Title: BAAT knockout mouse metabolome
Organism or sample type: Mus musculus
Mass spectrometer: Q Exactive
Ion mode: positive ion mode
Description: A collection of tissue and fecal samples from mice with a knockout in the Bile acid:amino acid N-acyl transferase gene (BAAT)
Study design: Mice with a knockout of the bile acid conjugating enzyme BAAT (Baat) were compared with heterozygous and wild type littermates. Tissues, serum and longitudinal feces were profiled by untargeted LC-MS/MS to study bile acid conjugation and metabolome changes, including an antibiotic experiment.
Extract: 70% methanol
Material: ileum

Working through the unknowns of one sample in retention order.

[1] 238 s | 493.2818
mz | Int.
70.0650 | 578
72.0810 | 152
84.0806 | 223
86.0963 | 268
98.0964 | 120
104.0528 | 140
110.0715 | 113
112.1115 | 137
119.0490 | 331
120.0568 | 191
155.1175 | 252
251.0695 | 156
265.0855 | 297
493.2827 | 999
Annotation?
Ion formula probably C28H37N4O4+.
Peak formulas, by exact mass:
- m/z 493.2827 C28H37N4O4+ precursor
- m/z 265.0855 C17H13O3+
- m/z 251.0695 C16H11O3+
- m/z 155.1175 C8H15N2O+
- m/z 120.0568 C8H8O+•
- m/z 119.0490 C8H7O+
- m/z 112.1115 C7H14N+
- m/z 110.0715 C5H8N3+
- m/z 98.0964 C6H12N+
- m/z 86.0963 C5H12N+
- m/z 84.0806 C5H10N+
- m/z 72.0810 C4H10N+
- m/z 70.0650 C4H8N+
Structure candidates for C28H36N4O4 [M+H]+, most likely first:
- O=C1C2c3cc(ccc3OC2c2ccc(O)cc2)C2CC(O)=NCCCN1CCCCNCCCN2 0.18
- O=C1CC2NCCCNCCCCN(CCCN1)C(=O)C=Cc1ccc(O)c(c1)Oc1ccc2cc1 0.14
- O=C1CC2NCCCNCCCCN(CCCN1)C(=O)C1c3c(cccc32)OC1c1ccc(O)cc1 0.04
- other 0.64

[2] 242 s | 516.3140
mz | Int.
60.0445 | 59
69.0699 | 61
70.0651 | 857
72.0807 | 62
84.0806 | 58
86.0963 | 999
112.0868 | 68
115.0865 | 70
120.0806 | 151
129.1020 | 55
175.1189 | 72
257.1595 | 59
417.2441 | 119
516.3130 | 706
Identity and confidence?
Ion C22H42N7O7+, likely [M+H]+ of C22H41N7O7; structure open. This scan alone may not settle the call.
Peak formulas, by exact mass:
- m/z 516.3130 C22H42N7O7+ precursor
- m/z 417.2441 C17H33N6O6+
- m/z 175.1189 C6H15N4O2+
- m/z 129.1020 C6H13N2O+
- m/z 120.0806 C8H10N+
- m/z 115.0865 C5H11N2O+
- m/z 112.0868 C5H10N3+
- m/z 86.0963 C5H12N+
- m/z 84.0806 C5H10N+
- m/z 72.0807 C4H10N+
- m/z 70.0651 C4H8N+
- m/z 69.0699 C5H9+
- m/z 60.0445 C2H6NO+

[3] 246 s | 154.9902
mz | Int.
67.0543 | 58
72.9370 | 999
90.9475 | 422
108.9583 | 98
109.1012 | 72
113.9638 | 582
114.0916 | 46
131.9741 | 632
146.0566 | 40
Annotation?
Likely inorganic or metal-containing ion.

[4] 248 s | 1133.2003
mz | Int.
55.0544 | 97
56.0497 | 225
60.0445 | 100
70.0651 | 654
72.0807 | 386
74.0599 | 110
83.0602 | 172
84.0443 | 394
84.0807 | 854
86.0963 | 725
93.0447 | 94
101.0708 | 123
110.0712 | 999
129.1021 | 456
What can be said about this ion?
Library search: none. No formula scored well. Small ions: 129.1021 C6H13N2O+, 110.0712 C5H8N3+, 101.0708 C4H9N2O+, 93.0447 C5H5N2+, 86.0963 C5H12N+, 84.0807 C5H10N+, 84.0443 C4H6NO+, 83.0602 C4H7N2+, 74.0599 C3H8NO+, 72.0807 C4H10N+, 70.0651 C4H8N+, 60.0445 C2H6NO+, 56.0497 C3H6N+, 55.0544 C4H7+. Possible markers: 110.0712 (histidine immonium), 86.0963 (leucine or isoleucine immonium), 84.0807 (lysine or pipecolate immonium).

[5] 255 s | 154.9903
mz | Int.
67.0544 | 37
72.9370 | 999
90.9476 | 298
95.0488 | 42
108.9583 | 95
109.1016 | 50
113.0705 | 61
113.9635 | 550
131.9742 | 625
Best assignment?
Likely inorganic or metal-containing ion.

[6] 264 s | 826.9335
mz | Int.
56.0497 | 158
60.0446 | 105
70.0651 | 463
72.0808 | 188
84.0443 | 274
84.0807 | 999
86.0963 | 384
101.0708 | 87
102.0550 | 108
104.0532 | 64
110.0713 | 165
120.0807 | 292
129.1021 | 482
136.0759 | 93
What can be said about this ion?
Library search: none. No formula scored well. Small ions: 136.0759 C8H10NO+, 129.1021 C6H13N2O+, 120.0807 C8H10N+, 110.0713 C5H8N3+, 102.0550 C4H8NO2+, 101.0708 C4H9N2O+, 86.0963 C5H12N+, 84.0807 C5H10N+, 84.0443 C4H6NO+, 72.0808 C4H10N+, 70.0651 C4H8N+, 60.0446 C2H6NO+, 56.0497 C3H6N+. Possible markers: 120.0807 (phenylalanine immonium), 110.0713 (histidine immonium), 86.0963 (leucine or isoleucine immonium).

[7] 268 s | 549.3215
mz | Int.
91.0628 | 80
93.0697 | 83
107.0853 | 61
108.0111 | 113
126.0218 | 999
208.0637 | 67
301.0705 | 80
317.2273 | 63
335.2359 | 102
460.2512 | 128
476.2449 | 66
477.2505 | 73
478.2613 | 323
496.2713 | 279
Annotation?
Ion formula probably C26H49N2O8S+. This scan alone may not settle the call.
Peak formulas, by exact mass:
- m/z 496.2713 C26H42NO6S+
- m/z 478.2613 C26H40NO5S+
- m/z 477.2505 C23H41O8S+
- m/z 460.2512 C26H38NO4S+
- m/z 208.0637 C7H14NO4S+
- m/z 126.0218 C2H8NO3S+
- m/z 108.0111 C2H6NO2S+
- m/z 107.0853 C8H11+
- m/z 93.0697 C7H9+

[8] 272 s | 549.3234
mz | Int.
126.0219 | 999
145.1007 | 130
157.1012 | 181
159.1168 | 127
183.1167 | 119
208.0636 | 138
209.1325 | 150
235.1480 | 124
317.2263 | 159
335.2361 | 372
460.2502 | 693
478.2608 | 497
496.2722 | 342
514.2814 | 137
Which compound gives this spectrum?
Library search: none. No formula scored well. Small ions: 159.1168 C12H15+, 157.1012 C12H13+, 145.1007 C11H13+.

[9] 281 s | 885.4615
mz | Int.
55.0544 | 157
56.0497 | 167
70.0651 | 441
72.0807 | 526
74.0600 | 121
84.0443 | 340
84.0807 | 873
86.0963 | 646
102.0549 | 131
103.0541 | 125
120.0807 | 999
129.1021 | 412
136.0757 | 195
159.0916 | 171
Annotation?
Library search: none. No formula scored well. Small ions: 159.0916 C10H11N2+, 136.0757 C8H10NO+, 129.1021 C6H13N2O+, 120.0807 C8H10N+, 103.0541 C8H7+, 102.0549 C4H8NO2+, 86.0963 C5H12N+, 84.0807 C5H10N+, 84.0443 C4H6NO+, 74.0600 C3H8NO+, 72.0807 C4H10N+, 70.0651 C4H8N+, 56.0497 C3H6N+, 55.0544 C4H7+. Possible markers: 159.0916 (tryptophan immonium), 136.0757 (tyrosine immonium), 120.0807 (phenylalanine immonium).

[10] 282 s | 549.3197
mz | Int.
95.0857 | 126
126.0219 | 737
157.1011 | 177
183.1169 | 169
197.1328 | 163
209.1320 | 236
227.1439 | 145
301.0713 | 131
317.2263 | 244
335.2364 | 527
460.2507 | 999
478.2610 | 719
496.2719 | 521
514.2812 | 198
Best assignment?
Ion C26H49N2O8S+, likely [M+NH4]+ of C26H45NO8S; structure open. Likely class: Steroids and steroid derivatives. This scan alone may not settle the call.
Peak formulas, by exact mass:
- m/z 514.2812 C26H44NO7S+
- m/z 496.2719 C26H42NO6S+
- m/z 478.2610 C26H40NO5S+
- m/z 460.2507 C26H38NO4S+
- m/z 317.2263 C16H33N2O2S+
- m/z 197.1328 C15H17+
- m/z 183.1169 C14H15+
- m/z 157.1011 C12H13+
- m/z 126.0219 C2H8NO3S+
- m/z 95.0857 C7H11+

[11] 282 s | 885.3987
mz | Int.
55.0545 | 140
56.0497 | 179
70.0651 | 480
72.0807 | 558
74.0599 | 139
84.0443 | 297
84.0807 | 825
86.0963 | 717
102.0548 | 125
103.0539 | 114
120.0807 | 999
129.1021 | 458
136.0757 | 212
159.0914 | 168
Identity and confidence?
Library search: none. No formula scored well. Small ions: 159.0914 C10H11N2+, 136.0757 C8H10NO+, 129.1021 C6H13N2O+, 120.0807 C8H10N+, 103.0539 C8H7+, 102.0548 C4H8NO2+, 86.0963 C5H12N+, 84.0807 C5H10N+, 84.0443 C4H6NO+, 74.0599 C3H8NO+, 72.0807 C4H10N+, 70.0651 C4H8N+, 56.0497 C3H6N+, 55.0545 C4H7+. Possible markers: 159.0914 (tryptophan immonium), 136.0757 (tyrosine immonium), 120.0807 (phenylalanine immonium).

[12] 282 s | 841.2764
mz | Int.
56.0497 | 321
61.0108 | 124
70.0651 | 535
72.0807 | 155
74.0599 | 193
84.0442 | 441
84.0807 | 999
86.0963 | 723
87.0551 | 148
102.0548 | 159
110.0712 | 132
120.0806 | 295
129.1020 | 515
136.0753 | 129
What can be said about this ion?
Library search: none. No formula scored well. Small ions: 136.0753 C8H10NO+, 129.1020 C6H13N2O+, 120.0806 C8H10N+, 110.0712 C5H8N3+, 102.0548 C4H8NO2+, 87.0551 C3H7N2O+, 86.0963 C5H12N+, 84.0807 C5H10N+, 84.0442 C4H6NO+, 74.0599 C3H8NO+, 72.0807 C4H10N+, 70.0651 C4H8N+, 56.0497 C3H6N+. Possible markers: 120.0806 (phenylalanine immonium), 86.0963 (leucine or isoleucine immonium), 84.0807 (lysine or pipecolate immonium).

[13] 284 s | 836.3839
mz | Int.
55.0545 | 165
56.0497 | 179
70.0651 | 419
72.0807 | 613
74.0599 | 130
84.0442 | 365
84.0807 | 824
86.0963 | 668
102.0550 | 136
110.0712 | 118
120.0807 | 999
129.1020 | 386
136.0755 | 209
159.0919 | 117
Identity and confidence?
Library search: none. No formula scored well. Small ions: 159.0919 C10H11N2+, 136.0755 C8H10NO+, 129.1020 C6H13N2O+, 120.0807 C8H10N+, 110.0712 C5H8N3+, 102.0550 C4H8NO2+, 86.0963 C5H12N+, 84.0807 C5H10N+, 84.0442 C4H6NO+, 74.0599 C3H8NO+, 72.0807 C4H10N+, 70.0651 C4H8N+, 56.0497 C3H6N+, 55.0545 C4H7+. Possible markers: 136.0755 (tyrosine immonium), 120.0807 (phenylalanine immonium), 86.0963 (leucine or isoleucine immonium).

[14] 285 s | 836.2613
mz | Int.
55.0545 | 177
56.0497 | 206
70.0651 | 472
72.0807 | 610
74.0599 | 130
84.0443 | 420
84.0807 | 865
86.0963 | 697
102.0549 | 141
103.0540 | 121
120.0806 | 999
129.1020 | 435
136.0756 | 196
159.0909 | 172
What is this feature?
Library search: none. No formula scored well. Small ions: 159.0909 C10H11N2+, 136.0756 C8H10NO+, 129.1020 C6H13N2O+, 120.0806 C8H10N+, 103.0540 C8H7+, 102.0549 C4H8NO2+, 86.0963 C5H12N+, 84.0807 C5H10N+, 84.0443 C4H6NO+, 74.0599 C3H8NO+, 72.0807 C4H10N+, 70.0651 C4H8N+, 56.0497 C3H6N+, 55.0545 C4H7+. Possible markers: 159.0909 (tryptophan immonium), 136.0756 (tyrosine immonium), 120.0806 (phenylalanine immonium).

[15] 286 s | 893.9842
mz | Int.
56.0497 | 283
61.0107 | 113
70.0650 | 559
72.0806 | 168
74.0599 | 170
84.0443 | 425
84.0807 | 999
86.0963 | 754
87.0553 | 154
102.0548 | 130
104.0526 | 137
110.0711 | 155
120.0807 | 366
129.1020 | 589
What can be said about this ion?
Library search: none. No formula scored well. Small ions: 129.1020 C6H13N2O+, 120.0807 C8H10N+, 110.0711 C5H8N3+, 102.0548 C4H8NO2+, 87.0553 C3H7N2O+, 86.0963 C5H12N+, 84.0807 C5H10N+, 84.0443 C4H6NO+, 74.0599 C3H8NO+, 72.0806 C4H10N+, 70.0650 C4H8N+, 56.0497 C3H6N+. Possible markers: 120.0807 (phenylalanine immonium), 110.0711 (histidine immonium), 86.0963 (leucine or isoleucine immonium).
